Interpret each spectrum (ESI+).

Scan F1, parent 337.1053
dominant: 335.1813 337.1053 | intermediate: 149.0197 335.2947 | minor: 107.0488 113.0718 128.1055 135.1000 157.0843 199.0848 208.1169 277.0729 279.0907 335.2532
Low-mass fragments fit 113.0718 C5H9N2O+. RT = 6.0 min

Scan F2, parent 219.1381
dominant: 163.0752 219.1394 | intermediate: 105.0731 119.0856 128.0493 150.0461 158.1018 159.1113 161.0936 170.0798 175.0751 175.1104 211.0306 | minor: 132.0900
The ion is C14H19O2+. RT = 6.1 min

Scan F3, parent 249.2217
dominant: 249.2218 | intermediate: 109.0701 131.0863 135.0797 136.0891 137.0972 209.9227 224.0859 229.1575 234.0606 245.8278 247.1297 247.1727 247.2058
Ion formula probably C17H29O+. A better scan would help confirm this. RT = 6.1 min

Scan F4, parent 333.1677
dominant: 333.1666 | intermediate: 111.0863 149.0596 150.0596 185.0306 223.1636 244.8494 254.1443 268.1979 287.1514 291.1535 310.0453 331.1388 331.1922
Ion formula probably C17H26NaO5+. A better scan would help confirm this. RT = 6.1 min

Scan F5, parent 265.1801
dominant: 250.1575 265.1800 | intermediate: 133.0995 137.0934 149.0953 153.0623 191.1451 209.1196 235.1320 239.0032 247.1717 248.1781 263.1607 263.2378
The ion is C16H25O3+. RT = 6.2 min

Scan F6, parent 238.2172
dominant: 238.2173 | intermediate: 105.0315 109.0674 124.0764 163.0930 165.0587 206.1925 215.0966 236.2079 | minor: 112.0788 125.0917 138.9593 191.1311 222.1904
Ion formula probably C15H28NO+. A better scan would help confirm this. RT = 6.2 min

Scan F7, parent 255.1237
dominant: 153.0573 209.1177 [C12H17O3+ (loss of CH2O2)] 237.1131 [C13H17O4+ (loss of H2O)] | intermediate: 107.0509 111.0443 [C6H7O2+] 125.0581 153.0910 [C9H13O2+] 163.0475 163.1211 177.1682 181.0545 191.1054 239.0526 253.2248
Ion formula probably C13H19O5+. A better scan would help confirm this. Estimated probability 0.69. RT = 6.3 min

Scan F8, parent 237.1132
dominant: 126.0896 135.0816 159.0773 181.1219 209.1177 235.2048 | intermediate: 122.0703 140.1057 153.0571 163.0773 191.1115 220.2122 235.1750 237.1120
The ion is C13H17O4+. A better scan would help confirm this. Much of the strong signal is not assigned to this ion. RT = 6.3 min

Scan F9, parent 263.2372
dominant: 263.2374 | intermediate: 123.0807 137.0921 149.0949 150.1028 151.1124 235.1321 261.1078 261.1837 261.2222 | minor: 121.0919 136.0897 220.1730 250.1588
Ion formula probably C18H31O+. RT = 6.4 min

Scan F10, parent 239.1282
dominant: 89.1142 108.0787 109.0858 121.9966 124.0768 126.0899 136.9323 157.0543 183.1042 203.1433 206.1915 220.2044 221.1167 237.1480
Ion formula probably C13H19O4+. RT = 6.6 min

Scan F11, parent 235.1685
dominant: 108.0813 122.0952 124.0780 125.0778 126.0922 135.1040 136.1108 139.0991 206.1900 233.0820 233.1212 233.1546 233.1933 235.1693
The ion is C15H23O2+. A better scan would help confirm this. Much of the strong signal is not assigned to this ion. RT = 6.6 min

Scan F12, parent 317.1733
dominant: 149.0599 [C9H9O2+] 317.1724 [C17H26NaO4+ precursor] | intermediate: 105.0336 [C7H5O+] 150.0642 151.0645 315.1530 | minor: 106.0356 166.8042
Ion formula probably C17H26NaO4+. Estimated probability 0.67. RT = 6.6 min

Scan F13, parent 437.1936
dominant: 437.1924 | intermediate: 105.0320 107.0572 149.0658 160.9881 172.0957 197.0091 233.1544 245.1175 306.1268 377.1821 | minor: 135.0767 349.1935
The ion is C24H30NaO6+. Another ion of the same compound would help confirm this. RT = 6.7 min

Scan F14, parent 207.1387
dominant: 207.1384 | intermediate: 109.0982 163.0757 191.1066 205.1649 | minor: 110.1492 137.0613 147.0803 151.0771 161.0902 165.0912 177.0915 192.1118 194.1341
Ion formula probably C13H19O2+. RT = 6.7 min

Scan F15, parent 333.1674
dominant: 149.0595 [C9H9O2+] 333.1683 [C17H26NaO5+ precursor] | intermediate: 54.9894 97.9894 105.0335 [C7H5O+] 133.1054 137.1373 161.0954 208.1715 222.9055 271.1965 277.1080 290.1066 331.1850
Ion formula probably C17H26NaO5+. A better scan would help confirm this. Estimated probability 0.70. RT = 6.8 min

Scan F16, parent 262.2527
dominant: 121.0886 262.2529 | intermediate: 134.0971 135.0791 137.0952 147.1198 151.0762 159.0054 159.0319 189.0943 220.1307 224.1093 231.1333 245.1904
Ion formula probably C18H32N+. A better scan would help confirm this. RT = 6.9 min

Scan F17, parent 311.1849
dominant: 105.0327 [C7H5O+] 149.0592 [C9H9O2+] 209.1182 [C12H17O3+] 237.1134 [C13H17O4+ (loss of C4H10O)] 255.1229 [C13H19O5+ (loss of C4H8)] | intermediate: 153.0543 [C8H9O3+] 163.0396 [C9H7O3+] 238.1186 253.2161 256.1397 266.1661 290.1856 293.1696 311.1832 [C17H27O5+ precursor]
Ion formula probably C17H27O5+. This spectrum alone may not be enough to confirm it. Estimated probability 0.61. RT = 6.9 min

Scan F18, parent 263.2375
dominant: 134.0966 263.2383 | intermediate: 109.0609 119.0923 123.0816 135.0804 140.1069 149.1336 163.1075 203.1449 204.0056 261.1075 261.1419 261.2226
Low-mass fragments fit 149.1336 C11H17+, 123.0816 C8H11O+. RT = 6.9 min

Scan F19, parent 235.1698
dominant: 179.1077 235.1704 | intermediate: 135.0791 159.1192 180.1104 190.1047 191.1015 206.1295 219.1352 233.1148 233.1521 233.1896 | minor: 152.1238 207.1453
Ion C15H23O2+, likely [M+H]+ of C15H22O2; structure open. RT = 7.0 min

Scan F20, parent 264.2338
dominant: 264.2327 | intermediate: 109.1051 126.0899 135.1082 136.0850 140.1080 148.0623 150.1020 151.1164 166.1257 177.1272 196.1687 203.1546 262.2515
Ion formula probably C17H30NO+. A better scan would help confirm this. RT = 7.1 min

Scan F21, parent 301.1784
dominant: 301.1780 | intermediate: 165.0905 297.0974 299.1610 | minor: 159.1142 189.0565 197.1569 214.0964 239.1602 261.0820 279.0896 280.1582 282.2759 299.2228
Ion formula probably C19H25O3+. A better scan would help confirm this. RT = 7.1 min

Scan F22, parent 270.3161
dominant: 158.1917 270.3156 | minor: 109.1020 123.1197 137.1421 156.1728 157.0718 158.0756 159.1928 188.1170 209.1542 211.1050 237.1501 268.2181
Ion formula probably C18H40N+. RT = 7.1 min

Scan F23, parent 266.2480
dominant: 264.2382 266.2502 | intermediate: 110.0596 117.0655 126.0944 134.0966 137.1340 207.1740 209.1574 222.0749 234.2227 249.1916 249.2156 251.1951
Ion formula probably C17H32NO+. RT = 7.1 min

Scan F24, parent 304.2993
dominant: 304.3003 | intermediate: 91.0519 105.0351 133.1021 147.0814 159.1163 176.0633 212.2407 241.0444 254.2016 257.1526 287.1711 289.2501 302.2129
Ion formula probably C21H38N+. RT = 7.3 min

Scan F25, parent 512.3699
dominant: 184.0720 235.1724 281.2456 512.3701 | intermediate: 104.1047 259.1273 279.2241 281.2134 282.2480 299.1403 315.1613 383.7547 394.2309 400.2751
Ion formula probably C25H55NO7P+. A better scan would help confirm this. RT = 7.5 min

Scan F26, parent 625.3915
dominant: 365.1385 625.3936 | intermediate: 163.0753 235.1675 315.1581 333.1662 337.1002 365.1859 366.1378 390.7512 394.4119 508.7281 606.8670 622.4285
Ion formula probably C32H58NaO10+. Another ion of the same compound would help confirm this. RT = 7.5 min

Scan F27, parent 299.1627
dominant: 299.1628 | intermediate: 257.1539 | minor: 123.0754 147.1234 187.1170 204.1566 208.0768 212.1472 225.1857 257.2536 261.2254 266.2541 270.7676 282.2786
Precursor loses C2H2O to 257.1539. Low-mass fragments fit 147.1234 C5H15N4O+. RT = 7.5 min

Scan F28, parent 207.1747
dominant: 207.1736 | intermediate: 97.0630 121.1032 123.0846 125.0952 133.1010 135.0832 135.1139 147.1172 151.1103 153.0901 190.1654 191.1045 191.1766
Ion formula probably C14H23O+. RT = 7.6 min

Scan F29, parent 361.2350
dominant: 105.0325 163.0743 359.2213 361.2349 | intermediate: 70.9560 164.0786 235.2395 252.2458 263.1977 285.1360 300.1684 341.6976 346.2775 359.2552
Ion formula probably C20H34NaO4+. A better scan would help confirm this. RT = 7.6 min

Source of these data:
Sample origin: Tunicata
Acquired on: Bruker Maxis qTOF
Preparation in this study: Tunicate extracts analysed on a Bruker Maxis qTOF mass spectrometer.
This injection: material: tunicate extract; method: Bruker Maxis qTOF; setting: South Africa marine collection
Dataset: South African Tunicate Collection
Keywords: Tunicates
Accession: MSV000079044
